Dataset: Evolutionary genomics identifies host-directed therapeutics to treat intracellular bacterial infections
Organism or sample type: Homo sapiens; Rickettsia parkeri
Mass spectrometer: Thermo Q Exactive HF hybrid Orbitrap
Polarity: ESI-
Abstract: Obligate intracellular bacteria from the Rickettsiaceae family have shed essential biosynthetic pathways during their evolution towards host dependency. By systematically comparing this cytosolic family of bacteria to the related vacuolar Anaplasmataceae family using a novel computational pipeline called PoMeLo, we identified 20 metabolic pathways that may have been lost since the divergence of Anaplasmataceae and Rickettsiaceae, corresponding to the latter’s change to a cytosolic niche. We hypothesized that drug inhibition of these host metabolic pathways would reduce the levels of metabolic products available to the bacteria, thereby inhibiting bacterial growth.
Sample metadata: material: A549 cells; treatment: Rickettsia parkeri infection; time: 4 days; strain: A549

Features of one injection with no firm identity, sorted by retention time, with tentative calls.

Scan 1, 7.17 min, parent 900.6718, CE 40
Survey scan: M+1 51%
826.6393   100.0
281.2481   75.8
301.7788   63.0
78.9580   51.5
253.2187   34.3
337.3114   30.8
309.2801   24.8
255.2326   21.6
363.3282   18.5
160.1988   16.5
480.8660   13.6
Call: Ion formula C50H95NO10P-; adduct and structure open.

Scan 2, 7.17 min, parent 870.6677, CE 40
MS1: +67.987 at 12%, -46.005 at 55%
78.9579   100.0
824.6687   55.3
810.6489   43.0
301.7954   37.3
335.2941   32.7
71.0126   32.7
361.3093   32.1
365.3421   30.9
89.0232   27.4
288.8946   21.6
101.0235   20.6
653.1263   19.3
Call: Ion formula probably C49H92NO11-. A better scan would help confirm this.

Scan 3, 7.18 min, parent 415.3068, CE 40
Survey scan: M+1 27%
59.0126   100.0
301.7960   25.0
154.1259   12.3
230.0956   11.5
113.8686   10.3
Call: Ion formula probably C23H43O6-.

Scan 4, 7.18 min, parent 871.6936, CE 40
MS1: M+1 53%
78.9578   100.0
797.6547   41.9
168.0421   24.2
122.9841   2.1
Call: Ion C49H96N2O8P-, likely [M+CH3COO]- of C47H93N2O6P; structure open.

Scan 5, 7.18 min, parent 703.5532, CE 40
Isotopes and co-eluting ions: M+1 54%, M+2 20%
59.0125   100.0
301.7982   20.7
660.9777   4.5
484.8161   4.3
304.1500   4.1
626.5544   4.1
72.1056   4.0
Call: Ion formula probably C43H75O7-.

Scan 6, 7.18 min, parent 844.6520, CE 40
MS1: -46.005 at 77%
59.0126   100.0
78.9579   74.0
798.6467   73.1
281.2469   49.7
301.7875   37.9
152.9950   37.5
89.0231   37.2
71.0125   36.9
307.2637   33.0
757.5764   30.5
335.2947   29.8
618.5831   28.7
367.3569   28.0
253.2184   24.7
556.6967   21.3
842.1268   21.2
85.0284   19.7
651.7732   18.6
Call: Ion formula C47H90NO11-; adduct and structure open. A better scan would help confirm this.

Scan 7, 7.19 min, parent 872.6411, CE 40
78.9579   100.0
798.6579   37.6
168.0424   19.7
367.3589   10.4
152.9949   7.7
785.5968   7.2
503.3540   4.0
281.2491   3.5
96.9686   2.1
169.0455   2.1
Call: Ion formula C48H91NO10P-; adduct and structure open. The spectrum may be mixed.

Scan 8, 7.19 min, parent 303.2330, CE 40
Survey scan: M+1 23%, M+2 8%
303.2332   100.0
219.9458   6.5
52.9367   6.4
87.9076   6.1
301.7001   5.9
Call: Ion formula probably C20H31O2-. May be an in-source fragment.

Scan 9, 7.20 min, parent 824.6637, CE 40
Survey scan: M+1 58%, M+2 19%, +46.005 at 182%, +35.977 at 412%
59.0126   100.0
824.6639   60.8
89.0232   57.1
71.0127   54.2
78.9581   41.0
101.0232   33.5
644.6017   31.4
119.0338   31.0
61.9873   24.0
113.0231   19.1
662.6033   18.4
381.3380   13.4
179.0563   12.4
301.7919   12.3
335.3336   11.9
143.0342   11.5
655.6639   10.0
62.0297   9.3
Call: Ion formula C48H90NO9-; adduct and structure open.

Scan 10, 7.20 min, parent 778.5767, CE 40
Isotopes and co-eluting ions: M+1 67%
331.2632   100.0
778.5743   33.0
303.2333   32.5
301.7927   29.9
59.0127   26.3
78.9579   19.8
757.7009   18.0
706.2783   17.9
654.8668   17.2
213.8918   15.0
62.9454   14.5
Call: Ion formula probably C45H81NO7P-. A better scan would help confirm this.

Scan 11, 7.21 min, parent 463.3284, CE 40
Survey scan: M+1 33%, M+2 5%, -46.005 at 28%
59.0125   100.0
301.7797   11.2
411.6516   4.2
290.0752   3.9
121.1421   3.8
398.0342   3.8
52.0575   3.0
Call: Ion formula probably C24H47O8-. A better scan would help confirm this.

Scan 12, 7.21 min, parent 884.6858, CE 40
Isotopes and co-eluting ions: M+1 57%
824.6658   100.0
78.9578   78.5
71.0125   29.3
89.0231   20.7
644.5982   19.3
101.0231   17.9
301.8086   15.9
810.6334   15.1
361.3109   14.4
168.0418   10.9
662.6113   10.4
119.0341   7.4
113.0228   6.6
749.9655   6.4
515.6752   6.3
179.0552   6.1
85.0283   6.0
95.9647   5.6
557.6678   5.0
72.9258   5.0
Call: Ion formula C50H94NO11-; adduct and structure open.

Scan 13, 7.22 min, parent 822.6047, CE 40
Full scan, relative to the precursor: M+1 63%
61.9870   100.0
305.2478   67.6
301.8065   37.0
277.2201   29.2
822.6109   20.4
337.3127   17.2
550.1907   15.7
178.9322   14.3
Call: Ion formula C47H85NO8P-; adduct and structure open. A better scan would help confirm this.

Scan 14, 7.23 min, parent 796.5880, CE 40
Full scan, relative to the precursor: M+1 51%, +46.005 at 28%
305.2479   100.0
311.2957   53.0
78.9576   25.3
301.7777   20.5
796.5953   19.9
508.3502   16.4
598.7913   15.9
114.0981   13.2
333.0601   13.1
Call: Probably PE 40:3, C45H84NO8P, as [M-H]-. A better scan would help confirm this. Estimated probability 0.75.
Peak formulas, by exact mass: m/z 305.2479 C20H33O2-; m/z 311.2957 C20H39O2-

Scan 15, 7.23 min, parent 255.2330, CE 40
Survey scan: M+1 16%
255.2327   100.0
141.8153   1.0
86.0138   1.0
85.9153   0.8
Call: Ion formula probably C16H31O2-. May be an in-source fragment.

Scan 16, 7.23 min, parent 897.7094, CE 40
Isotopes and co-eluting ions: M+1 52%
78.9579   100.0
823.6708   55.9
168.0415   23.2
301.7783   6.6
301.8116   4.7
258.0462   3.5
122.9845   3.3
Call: Ion formula probably C51H98N2O8P-.

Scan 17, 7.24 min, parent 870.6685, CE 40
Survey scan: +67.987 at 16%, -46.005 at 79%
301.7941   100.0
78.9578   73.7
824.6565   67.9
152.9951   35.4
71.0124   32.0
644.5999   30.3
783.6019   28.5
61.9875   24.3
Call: Ion formula probably C49H92NO11-. Some main peaks are unassigned, so the spectrum may be mixed.

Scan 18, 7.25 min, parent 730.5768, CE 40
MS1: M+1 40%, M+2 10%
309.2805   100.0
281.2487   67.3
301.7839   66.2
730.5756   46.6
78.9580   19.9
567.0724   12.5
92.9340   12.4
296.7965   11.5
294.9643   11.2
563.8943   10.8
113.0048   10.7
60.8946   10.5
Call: Ion C41H81NO7P-, likely [M-H]- of C41H82NO7P; structure open. Class: Glycerophospholipids. A better scan would help confirm this. Estimated probability 0.88.
Peak formulas, by exact mass: m/z 78.9580 O3P-; m/z 281.2487 C18H33O2-; m/z 309.2805 C20H37O2-; m/z 730.5756 C41H81NO7P- precursor

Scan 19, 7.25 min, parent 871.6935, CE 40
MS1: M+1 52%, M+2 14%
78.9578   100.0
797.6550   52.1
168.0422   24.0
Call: Ion C49H96N2O8P-, likely [M+CH3COO]- of C47H93N2O6P; structure open.

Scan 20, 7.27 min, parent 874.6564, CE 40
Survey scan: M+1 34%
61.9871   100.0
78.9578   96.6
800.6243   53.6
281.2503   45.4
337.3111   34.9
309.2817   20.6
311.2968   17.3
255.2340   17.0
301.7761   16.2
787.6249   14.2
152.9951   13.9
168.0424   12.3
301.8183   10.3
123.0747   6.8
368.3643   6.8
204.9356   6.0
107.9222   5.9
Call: Ion formula C48H93NO10P-; adduct and structure open. A better scan would help confirm this.

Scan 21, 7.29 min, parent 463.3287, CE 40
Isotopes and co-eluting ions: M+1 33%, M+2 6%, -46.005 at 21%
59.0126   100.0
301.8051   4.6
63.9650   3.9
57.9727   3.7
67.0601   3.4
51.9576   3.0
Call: Ion formula probably C24H47O8-. A better scan would help confirm this.

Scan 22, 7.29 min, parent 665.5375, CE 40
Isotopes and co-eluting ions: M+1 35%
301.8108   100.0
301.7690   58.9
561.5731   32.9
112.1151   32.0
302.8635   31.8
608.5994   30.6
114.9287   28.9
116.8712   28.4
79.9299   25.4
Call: Likely inorganic or metal-containing ion. Estimated probability 0.65.
